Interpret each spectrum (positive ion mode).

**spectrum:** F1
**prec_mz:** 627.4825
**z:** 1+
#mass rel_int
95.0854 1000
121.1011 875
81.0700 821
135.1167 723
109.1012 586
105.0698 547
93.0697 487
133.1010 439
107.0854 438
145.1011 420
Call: Small ions: 135.1167 C10H15+, 133.1010 C10H13+, 121.1011 C9H13+, 109.1012 C8H13+, 107.0854 C8H11+, 105.0698 C8H9+, 95.0854 C7H11+, 93.0697 C7H9+, 81.0700 C6H9+. Formula: undetermined. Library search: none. It comes off at 9.3 min.

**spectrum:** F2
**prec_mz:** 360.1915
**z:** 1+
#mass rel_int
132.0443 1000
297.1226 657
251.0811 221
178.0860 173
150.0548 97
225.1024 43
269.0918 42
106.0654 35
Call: Formula: undetermined. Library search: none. It comes off at 9.5 min.

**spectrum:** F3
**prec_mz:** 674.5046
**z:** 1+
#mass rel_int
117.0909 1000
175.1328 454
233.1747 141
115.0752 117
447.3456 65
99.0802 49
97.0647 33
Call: Small ions: 117.0909 C6H13O2+, 115.0752 C6H11O2+. Formula: undetermined. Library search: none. It comes off at 9.5 min.

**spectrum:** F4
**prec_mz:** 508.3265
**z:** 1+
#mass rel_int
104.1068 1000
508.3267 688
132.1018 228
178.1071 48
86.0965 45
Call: Small ions: 132.1018 C6H14NO2+, 104.1068 C5H14NO+. Often a marker: 104.1068 (choline); isomers are possible. Formula: undetermined. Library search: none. It comes off at 9.5 min.

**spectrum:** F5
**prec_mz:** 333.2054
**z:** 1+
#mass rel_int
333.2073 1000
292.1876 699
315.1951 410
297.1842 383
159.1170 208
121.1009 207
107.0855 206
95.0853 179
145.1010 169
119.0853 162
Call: Small ions: 159.1170 C12H15+, 121.1009 C9H13+, 119.0853 C9H11+, 107.0855 C8H11+, 95.0853 C7H11+. Formula: undetermined. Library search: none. It comes off at 9.5 min.

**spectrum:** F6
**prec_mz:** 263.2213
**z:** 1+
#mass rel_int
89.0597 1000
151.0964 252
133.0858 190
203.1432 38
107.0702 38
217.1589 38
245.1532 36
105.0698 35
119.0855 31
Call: Small ions: 133.0858 C6H13O3+, 89.0597 C4H9O2+. Often a marker: 133.0858 (polyethylene glycol unit), 89.0597 (polyethylene glycol unit); isomers are possible. Formula: undetermined. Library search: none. It comes off at 9.5 min.

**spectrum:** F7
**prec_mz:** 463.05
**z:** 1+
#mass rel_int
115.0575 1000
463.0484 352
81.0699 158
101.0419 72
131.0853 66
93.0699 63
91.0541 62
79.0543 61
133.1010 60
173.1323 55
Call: Small ions: 173.1323 C13H17+, 133.1010 C10H13+, 131.0853 C10H11+, 93.0699 C7H9+, 91.0541 C7H7+, 81.0699 C6H9+, 79.0543 C6H7+. Formula: undetermined. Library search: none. It comes off at 9.5 min.

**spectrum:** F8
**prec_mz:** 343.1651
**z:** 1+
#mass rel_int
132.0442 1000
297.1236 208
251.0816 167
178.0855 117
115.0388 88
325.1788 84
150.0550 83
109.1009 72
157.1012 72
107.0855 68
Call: Small ions: 157.1012 C12H13+, 115.0388 C5H7O3+, 109.1009 C8H13+, 107.0855 C8H11+. Formula: undetermined. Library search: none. It comes off at 9.5 min.

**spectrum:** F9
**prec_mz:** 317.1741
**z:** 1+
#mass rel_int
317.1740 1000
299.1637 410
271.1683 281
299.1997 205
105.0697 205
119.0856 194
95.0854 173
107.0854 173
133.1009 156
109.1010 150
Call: Small ions: 133.1009 C10H13+, 119.0856 C9H11+, 109.1010 C8H13+, 107.0854 C8H11+, 105.0697 C8H9+, 95.0854 C7H11+. Formula: undetermined. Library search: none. It comes off at 9.5 min.

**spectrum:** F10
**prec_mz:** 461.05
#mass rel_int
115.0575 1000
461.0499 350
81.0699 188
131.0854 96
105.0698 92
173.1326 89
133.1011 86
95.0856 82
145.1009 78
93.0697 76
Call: Small ions: 173.1326 C13H17+, 133.1011 C10H13+, 131.0854 C10H11+, 105.0698 C8H9+, 95.0856 C7H11+, 93.0697 C7H9+, 81.0699 C6H9+. Formula: undetermined. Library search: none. It comes off at 9.5 min.

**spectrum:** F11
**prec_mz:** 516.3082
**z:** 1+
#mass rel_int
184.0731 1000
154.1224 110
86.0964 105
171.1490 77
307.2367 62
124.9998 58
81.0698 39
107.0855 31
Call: Small ions: 171.1490 C9H19N2O+, 154.1224 C9H16NO+, 86.0964 C5H12N+. Formula: undetermined. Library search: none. It comes off at 9.4 min.

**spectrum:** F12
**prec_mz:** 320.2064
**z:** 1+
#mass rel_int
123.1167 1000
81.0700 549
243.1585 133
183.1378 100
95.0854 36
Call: Small ions: 123.1167 C9H15+, 81.0700 C6H9+. Formula: undetermined. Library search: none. It comes off at 9.4 min.

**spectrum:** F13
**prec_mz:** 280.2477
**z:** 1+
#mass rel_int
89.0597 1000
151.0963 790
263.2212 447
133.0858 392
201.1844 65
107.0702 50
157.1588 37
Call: Formula: undetermined. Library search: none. It comes off at 9.5 min.

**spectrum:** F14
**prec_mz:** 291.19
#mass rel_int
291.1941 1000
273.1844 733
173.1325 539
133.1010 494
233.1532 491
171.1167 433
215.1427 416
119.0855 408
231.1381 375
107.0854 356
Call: Small ions: 173.1325 C13H17+, 171.1167 C13H15+, 133.1010 C10H13+, 119.0855 C9H11+, 107.0854 C8H11+. Formula: undetermined. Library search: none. It comes off at 9.3 min.

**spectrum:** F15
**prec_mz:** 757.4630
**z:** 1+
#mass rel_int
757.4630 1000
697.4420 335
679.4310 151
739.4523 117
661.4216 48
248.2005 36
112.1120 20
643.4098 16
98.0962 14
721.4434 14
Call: Small ions: 112.1120 C7H14N+. Formula: undetermined. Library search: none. It comes off at 9.4 min.
